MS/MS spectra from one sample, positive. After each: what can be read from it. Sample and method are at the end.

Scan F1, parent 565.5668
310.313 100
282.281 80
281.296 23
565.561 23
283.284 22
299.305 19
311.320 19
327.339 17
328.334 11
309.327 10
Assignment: Likely formula C36H72N2O2 ([M+H]+, ion C36H73N2O2+). Retention 10.8 min.

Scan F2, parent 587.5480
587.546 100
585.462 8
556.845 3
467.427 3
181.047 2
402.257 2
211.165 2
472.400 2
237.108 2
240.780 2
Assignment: Ion formula probably C36H72N2NaO2+. This ion alone may not settle the call. Retention 10.9 min.

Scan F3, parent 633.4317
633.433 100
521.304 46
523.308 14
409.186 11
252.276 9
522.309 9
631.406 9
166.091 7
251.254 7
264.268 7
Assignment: Ion formula probably C35H62NaO8+. This scan alone may not settle the call. Retention 11.0 min.

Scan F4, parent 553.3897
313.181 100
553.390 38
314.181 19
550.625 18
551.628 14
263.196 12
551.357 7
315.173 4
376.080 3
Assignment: Ion formula probably C30H58NaO5S+. This scan alone may not settle the call. Estimated probability 0.65. Retention 11.0 min.
Peak assignments: 313.181: C15H30NaO3S+; 553.390: precursor
Ranked candidates for C30H58O5S [M+Na]+: Didodecyl 3,3'-sulphinylbispropionate, CCCCCCCCCCCCOC(=O)CC[S+]([O-])CCC(=O)OCCCCCCCCCCCC 24%; other 76%

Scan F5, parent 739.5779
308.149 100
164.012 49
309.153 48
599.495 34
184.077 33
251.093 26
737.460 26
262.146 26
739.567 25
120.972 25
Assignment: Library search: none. Formula: undetermined. Retention 11.5 min.

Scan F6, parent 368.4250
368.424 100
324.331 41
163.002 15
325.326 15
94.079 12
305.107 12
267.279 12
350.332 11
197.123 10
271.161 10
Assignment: Ion formula probably C25H54N+. This scan alone may not settle the call. Retention 11.7 min.

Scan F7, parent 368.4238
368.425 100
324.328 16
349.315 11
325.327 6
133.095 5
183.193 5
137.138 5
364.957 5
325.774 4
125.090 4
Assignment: Ion formula probably C25H54N+. This scan alone may not settle the call. Retention 12.7 min.

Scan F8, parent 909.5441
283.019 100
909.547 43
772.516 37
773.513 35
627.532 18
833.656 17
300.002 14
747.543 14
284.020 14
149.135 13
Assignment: Probably PI 38:4, C47H83O13P, as [M+Na]+. Estimated probability 0.74. Retention 13.2 min.
Peak assignments: 283.019: C6H13NaO9P+; 772.516: C45H72O10+•; 909.547: precursor

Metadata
Sample origin: Mus musculus
Instrument: maXis
Study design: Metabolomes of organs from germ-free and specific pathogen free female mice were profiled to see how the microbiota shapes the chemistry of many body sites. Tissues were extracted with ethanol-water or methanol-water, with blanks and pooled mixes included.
This injection: sex: female; genotype: specific pathogen free; extract: methanol-water (1:1); method: extraction methanol-water (1:1); C18 positive ESI; health: healthy
Data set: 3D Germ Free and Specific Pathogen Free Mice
Tags: mouse
MassIVE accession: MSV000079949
